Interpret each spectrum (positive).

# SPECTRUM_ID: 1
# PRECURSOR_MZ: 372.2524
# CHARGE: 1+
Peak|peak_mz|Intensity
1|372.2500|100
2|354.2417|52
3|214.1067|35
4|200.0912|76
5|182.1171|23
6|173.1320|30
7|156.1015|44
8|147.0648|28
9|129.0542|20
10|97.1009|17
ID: Losses from the precursor: H2O to 354.2417. By mass alone: 173.1320 C13H17+, 156.1015 C8H14NO2+, 147.0648 C6H11O4+, 129.0542 C6H9O3+, 97.1009 C7H13+. tR 10.2 min.

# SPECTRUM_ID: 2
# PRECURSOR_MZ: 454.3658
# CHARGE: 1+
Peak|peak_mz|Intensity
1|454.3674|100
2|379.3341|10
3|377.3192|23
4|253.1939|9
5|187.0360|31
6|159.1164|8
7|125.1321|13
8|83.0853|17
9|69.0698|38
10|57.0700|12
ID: Best ion formula, uncertain: C30H48NO2+. tR 10.1 min.
Candidates for C30H47NO2 [M+H]+, with the chance of each: CC(C)C(C)C=CC(C)C1CCC2C3=CC=C4CC(OC(=O)CN)CCC4(C)C3CCC21C, p=0.38 | not listed, p=0.62
Assigned peaks: m/z 57.0700 C4H9+ | m/z 69.0698 C5H9+ | m/z 83.0853 C6H11+ | m/z 125.1321 C9H17+ | m/z 159.1164 C12H15+ | m/z 253.1939 C19H25+ | m/z 377.3192 C28H41+ (C2H7NO2 lost) | m/z 379.3341 C28H43+ (C2H5NO2 lost) | m/z 454.3674 C30H48NO2+ (precursor)

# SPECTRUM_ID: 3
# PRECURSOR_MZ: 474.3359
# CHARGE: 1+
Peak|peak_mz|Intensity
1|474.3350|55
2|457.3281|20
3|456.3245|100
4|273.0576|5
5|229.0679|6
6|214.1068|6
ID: Best ion formula, uncertain: C32H44NO2+. tR 9.8 min.
Assigned peaks: m/z 456.3245 C32H42NO+ (H2O lost) | m/z 474.3350 C32H44NO2+ (precursor)

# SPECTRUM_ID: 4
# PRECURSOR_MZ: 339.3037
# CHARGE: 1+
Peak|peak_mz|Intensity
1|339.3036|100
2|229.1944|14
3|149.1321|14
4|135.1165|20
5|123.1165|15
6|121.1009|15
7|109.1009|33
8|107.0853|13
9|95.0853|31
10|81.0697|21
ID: Best ion formula, uncertain: C25H39+. tR 10.2 min.
Candidates for C25H42O2 [M+H-2H2O]+, with the chance of each: CC(=CCCC(C)C1CCC2(C)CC3(O)C(C)CCC3C(C)=CCC12)CO, p=0.11 | CC(=CCCC(C)C1(O)CCC(C)=CCC=C(C)CCC=C(C)CC1)CO, p=0.04 | not listed, p=0.85
Assigned peaks: m/z 81.0697 C6H9+ | m/z 95.0853 C7H11+ | m/z 107.0853 C8H11+ | m/z 109.1009 C8H13+ | m/z 123.1165 C9H15+ | m/z 135.1165 C10H15+ | m/z 149.1321 C11H17+ (C14H22 lost) | m/z 229.1944 C17H25+ (C8H14 lost) | m/z 339.3036 C25H39+ (precursor)

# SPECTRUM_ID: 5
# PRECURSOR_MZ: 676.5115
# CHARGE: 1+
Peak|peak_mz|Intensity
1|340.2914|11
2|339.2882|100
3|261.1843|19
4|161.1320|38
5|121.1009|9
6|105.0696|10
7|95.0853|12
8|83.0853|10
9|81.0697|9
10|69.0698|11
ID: Formula candidates: C40H70NO7+ (score 0.59, explains 95%). Top candidate: [M+H]+ of C40H69NO7. If C40H70NO7+: peaks explained: 339.2882 C21H39O3+, 261.1843 C17H25O2+, 161.1320 C12H17+, 105.0696 C8H9+, 95.0853 C7H11+, 83.0853 C6H11+, 81.0697 C6H9+, 69.0698 C5H9+. tR 10.2 min.

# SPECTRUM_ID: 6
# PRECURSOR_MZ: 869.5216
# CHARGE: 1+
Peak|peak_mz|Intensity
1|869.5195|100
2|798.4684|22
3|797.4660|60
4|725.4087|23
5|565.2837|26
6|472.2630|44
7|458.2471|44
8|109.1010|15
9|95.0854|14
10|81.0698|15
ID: By mass alone: 109.1010 C8H13+, 95.0854 C7H11+, 81.0698 C6H9+. tR 10.7 min.

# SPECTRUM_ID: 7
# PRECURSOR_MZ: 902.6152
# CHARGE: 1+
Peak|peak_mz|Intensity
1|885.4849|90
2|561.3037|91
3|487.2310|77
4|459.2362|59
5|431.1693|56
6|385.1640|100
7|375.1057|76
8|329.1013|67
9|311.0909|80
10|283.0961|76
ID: Not annotated. tR 10.0 min.

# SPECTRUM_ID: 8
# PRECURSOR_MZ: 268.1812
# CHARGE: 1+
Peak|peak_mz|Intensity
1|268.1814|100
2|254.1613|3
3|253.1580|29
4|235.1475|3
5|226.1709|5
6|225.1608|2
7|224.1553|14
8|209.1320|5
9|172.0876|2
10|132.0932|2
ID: Reads as calcium adduct ion (CaC13H28N2O+). tR 9.9 min.

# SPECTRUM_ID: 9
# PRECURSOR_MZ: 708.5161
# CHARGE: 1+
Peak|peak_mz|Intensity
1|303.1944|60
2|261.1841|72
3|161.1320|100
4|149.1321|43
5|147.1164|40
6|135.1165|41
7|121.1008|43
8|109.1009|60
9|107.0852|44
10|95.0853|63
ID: Formula candidates: C37H75NO9P+ (score 0.62, explains 100%). If C37H75NO9P+: peaks explained: 303.1944 C19H27O3+, 261.1841 C17H25O2+, 161.1320 C12H17+, 149.1321 C11H17+, 147.1164 C11H15+, 135.1165 C10H15+, 109.1009 C8H13+, 107.0852 C8H11+, 95.0853 C7H11+. tR 10.1 min.

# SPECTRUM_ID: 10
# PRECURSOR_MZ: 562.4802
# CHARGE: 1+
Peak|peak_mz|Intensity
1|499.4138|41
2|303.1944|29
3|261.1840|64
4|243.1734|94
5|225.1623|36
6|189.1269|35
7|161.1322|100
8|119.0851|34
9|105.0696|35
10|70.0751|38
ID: Formula candidates: C35H64NO4+ (score 0.53, explains 85%). If C35H64NO4+: fragment formulas: 499.4138 C33H55O3+, 303.1944 C19H27O3+, 261.1840 C17H25O2+, 243.1734 C17H23O+, 225.1623 C17H21+, 189.1269 C13H17O+, 161.1322 C12H17+, 119.0851 C9H11+, 105.0696 C8H9+. tR 10.5 min.

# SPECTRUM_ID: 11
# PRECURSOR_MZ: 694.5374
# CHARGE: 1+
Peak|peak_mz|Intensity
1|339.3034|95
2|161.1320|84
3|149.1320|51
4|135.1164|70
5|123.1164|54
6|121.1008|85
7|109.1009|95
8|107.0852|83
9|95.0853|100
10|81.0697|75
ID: Formula candidates: C44H72NO5+ (score 0.60, explains 100%); C37H77NO8P+ (score 0.30, explains 100%). If C44H72NO5+: fragments: 339.3034 C25H39+, 161.1320 C12H17+, 149.1320 C11H17+, 135.1164 C10H15+, 123.1164 C9H15+, 109.1009 C8H13+, 107.0852 C8H11+, 95.0853 C7H11+, 81.0697 C6H9+. tR 10.3 min.

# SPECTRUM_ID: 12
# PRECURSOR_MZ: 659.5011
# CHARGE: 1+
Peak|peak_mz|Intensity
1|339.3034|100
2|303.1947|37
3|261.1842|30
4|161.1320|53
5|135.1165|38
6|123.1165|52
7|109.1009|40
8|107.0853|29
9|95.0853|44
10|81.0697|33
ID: Formula candidates: C44H67O4+ (score 0.69, explains 100%). Top candidate: [M+H]+ of C44H66O4. If C44H67O4+: main product ions: 339.3034 C25H39+, 303.1947 C19H27O3+, 261.1842 C17H25O2+, 161.1320 C12H17+, 135.1165 C10H15+, 123.1165 C9H15+, 109.1009 C8H13+, 107.0853 C8H11+, 95.0853 C7H11+, 81.0697 C6H9+. tR 10.2 min.

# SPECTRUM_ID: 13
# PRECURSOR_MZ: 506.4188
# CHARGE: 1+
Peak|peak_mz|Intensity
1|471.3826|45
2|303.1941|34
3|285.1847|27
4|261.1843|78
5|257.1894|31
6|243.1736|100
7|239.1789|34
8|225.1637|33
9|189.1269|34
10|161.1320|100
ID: Best ion formula, uncertain: C31H56NO4+. tR 10.0 min.
Assigned peaks: m/z 161.1320 C12H17+ | m/z 189.1269 C13H17O+ | m/z 225.1637 C17H21+ | m/z 239.1789 C18H23+ | m/z 243.1736 C17H23O+ | m/z 257.1894 C18H25O+ | m/z 261.1843 C17H25O2+ | m/z 471.3826 C31H51O3+ (H2O + NH3 lost)

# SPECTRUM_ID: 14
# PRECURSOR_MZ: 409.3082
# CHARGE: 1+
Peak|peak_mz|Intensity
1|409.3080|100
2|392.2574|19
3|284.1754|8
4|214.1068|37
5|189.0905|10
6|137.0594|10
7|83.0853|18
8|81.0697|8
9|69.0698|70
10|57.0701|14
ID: Best ion formula, uncertain: C28H41O2+. tR 10.0 min.
Assigned peaks: m/z 57.0701 C4H9+ | m/z 69.0698 C5H9+ | m/z 81.0697 C6H9+ | m/z 83.0853 C6H11+ | m/z 137.0594 C8H9O2+ | m/z 189.0905 C12H13O2+ | m/z 284.1754 C19H24O2+• | m/z 409.3080 C28H41O2+ (precursor)

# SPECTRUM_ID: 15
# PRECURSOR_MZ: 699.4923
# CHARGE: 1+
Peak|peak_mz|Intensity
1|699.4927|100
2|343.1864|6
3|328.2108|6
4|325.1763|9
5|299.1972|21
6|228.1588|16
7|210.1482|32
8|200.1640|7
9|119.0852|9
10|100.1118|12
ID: By mass alone: 119.0852 C9H11+, 100.1118 C6H14N+. tR 10.2 min.

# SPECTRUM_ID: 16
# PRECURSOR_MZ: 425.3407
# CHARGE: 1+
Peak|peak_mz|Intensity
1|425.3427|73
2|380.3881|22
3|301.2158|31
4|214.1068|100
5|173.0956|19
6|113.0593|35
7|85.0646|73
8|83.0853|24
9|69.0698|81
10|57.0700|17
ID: C29H45O2+; most likely C29H44O2 as [M+H]+. No structure assigned. Likely class: Steroids and steroid derivatives. tR 10.0 min.
Assigned peaks: m/z 57.0700 C4H9+ | m/z 69.0698 C5H9+ | m/z 83.0853 C6H11+ | m/z 85.0646 C5H9O+ | m/z 113.0593 C6H9O2+ | m/z 173.0956 C12H13O+ | m/z 301.2158 C20H29O2+ (C9H16 lost) | m/z 425.3427 C29H45O2+ (precursor)

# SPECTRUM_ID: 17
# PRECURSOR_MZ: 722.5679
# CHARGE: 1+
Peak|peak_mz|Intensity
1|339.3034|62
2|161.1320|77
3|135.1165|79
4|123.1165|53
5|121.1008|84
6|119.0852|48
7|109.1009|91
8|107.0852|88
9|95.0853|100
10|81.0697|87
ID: Formula candidates: C39H81NO8P+ (score 0.84, explains 100%). Top candidate: [M+H]+ of C39H80NO8P. If C39H81NO8P+: fragment formulas: 339.3034 C25H39+, 161.1320 C12H17+, 135.1165 C10H15+, 123.1165 C9H15+, 119.0852 C9H11+, 109.1009 C8H13+, 107.0852 C8H11+, 95.0853 C7H11+, 81.0697 C6H9+. tR 10.2 min.

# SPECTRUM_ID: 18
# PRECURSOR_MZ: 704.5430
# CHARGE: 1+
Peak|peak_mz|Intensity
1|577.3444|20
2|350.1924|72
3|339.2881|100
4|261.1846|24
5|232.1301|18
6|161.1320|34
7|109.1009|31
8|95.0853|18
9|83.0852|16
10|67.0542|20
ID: By mass alone: 161.1320 C12H17+, 109.1009 C8H13+, 95.0853 C7H11+, 83.0852 C6H11+, 67.0542 C5H7+. tR 10.2 min.

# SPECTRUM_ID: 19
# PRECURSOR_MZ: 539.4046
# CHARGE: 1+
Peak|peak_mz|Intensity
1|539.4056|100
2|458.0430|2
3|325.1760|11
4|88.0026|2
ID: Best ion formula, uncertain: C33H56NaO4+. This ion alone may not settle the call. tR 10.5 min.
Assigned peaks: m/z 325.1760 C19H26NaO3+ | m/z 539.4056 C33H56NaO4+ (precursor)

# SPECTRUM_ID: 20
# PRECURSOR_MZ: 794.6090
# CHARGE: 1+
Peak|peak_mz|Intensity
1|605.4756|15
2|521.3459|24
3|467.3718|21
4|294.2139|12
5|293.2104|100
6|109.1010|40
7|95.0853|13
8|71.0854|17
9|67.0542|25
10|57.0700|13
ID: By mass alone: 109.1010 C8H13+, 95.0853 C7H11+, 71.0854 C5H11+, 67.0542 C5H7+, 57.0700 C4H9+. tR 10.5 min.

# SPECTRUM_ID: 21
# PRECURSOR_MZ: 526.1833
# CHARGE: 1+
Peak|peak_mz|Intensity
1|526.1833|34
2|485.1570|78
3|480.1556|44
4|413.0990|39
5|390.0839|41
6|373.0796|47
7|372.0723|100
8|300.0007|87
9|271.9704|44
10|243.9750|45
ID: Not annotated. tR 10.7 min.

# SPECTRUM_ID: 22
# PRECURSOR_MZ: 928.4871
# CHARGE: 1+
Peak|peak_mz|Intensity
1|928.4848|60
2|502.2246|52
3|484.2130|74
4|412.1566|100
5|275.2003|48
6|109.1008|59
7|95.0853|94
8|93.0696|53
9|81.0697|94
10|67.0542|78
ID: By mass alone: 109.1008 C8H13+, 95.0853 C7H11+, 93.0696 C7H9+, 81.0697 C6H9+, 67.0542 C5H7+. tR 10.6 min.

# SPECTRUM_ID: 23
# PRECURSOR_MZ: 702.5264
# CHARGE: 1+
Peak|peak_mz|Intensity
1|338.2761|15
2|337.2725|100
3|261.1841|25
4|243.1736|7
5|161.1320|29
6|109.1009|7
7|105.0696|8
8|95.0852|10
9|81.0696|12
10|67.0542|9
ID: By mass alone: 161.1320 C12H17+, 109.1009 C8H13+, 105.0696 C8H9+, 95.0852 C7H11+, 81.0696 C6H9+, 67.0542 C5H7+. Formula candidates: C42H72NO7+ (score 0.23, explains 94%). tR 9.8 min.

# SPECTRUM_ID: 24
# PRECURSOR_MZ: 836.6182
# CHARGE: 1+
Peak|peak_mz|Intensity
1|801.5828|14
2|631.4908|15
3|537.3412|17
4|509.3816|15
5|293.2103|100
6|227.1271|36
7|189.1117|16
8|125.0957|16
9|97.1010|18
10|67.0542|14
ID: Losses from the precursor: H2O + NH3 to 801.5828. By mass alone: 125.0957 C8H13O+, 97.1010 C7H13+, 67.0542 C5H7+. tR 10.2 min.

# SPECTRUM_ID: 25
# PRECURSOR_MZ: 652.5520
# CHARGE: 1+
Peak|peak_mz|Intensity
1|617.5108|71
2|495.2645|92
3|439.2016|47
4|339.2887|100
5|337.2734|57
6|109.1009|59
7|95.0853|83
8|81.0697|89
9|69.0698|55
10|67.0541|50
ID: Best ion formula, uncertain: C39H74NO6+. tR 10.6 min.
Assigned peaks: m/z 67.0541 C5H7+ | m/z 69.0698 C5H9+ | m/z 81.0697 C6H9+ | m/z 95.0853 C7H11+ | m/z 109.1009 C8H13+ | m/z 337.2734 C21H37O3+ | m/z 339.2887 C21H39O3+ | m/z 617.5108 C39H69O5+ (H2O + NH3 lost)

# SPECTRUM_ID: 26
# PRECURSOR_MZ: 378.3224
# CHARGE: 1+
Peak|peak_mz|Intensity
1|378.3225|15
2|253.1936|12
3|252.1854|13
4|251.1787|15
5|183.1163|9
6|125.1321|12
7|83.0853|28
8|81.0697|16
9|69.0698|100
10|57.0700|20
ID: Best ion formula, uncertain: C28H41+. What was isolated is the M+1 isotope of that ion. tR 9.9 min.

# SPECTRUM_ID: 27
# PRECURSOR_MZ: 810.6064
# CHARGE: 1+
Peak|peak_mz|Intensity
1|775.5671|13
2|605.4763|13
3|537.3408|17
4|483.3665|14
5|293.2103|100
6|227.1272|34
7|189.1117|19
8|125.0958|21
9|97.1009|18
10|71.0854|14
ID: Best ion formula, uncertain: C46H84NO10+. tR 10.1 min.
Assigned peaks: m/z 71.0854 C5H11+ | m/z 97.1009 C7H13+ | m/z 125.0958 C8H13O+ | m/z 189.1117 C9H17O4+ | m/z 227.1272 C12H19O4+ | m/z 293.2103 C18H29O3+ | m/z 483.3665 C28H51O6+ | m/z 537.3408 C30H49O8+ | m/z 605.4763 C37H65O6+ | m/z 775.5671 C46H79O9+ (H2O + NH3 lost)

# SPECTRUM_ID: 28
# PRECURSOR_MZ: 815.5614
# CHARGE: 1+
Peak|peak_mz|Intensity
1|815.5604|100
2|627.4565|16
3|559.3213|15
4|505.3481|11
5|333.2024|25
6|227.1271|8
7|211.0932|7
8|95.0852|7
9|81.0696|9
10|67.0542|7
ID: Best ion formula, uncertain: C46H80NaO10+. tR 10.1 min.
Assigned peaks: m/z 67.0542 C5H7+ | m/z 81.0696 C6H9+ | m/z 95.0852 C7H11+ | m/z 211.0932 C9H16NaO4+ | m/z 227.1271 C12H19O4+ | m/z 333.2024 C18H30NaO4+ | m/z 505.3481 C28H50NaO6+ | m/z 559.3213 C30H48NaO8+ | m/z 627.4565 C37H64NaO6+ (C9H16O4 lost) | m/z 815.5604 C46H80NaO10+ (precursor)

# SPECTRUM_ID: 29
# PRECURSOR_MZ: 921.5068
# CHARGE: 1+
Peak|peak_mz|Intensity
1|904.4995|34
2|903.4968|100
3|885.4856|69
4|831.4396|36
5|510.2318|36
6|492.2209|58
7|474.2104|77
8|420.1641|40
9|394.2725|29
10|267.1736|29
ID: Losses from the precursor: H2O to 903.4968, 2 H2O to 885.4856. tR 9.9 min.

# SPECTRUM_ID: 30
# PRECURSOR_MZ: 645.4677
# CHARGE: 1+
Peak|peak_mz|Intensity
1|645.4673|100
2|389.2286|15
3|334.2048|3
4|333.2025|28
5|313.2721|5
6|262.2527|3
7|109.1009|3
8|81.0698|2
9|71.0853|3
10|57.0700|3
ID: C37H66NaO7+; most likely C37H66O7 as [M+Na]+. No structure assigned. tR 9.9 min.
Assigned peaks: m/z 57.0700 C4H9+ | m/z 71.0853 C5H11+ | m/z 81.0698 C6H9+ | m/z 109.1009 C8H13+ | m/z 313.2721 C19H37O3+ | m/z 333.2025 C18H30NaO4+ | m/z 389.2286 C21H34NaO5+ | m/z 645.4673 C37H66NaO7+ (precursor)

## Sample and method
Organism: Alternaria
Acquired on: Q Exactive
Material: fungal culture extract
Time: 3 weeks
Extract: ethyl acetate
Method: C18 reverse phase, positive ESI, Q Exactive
Study: Chemical and Genetic Fungal Diversity
MassIVE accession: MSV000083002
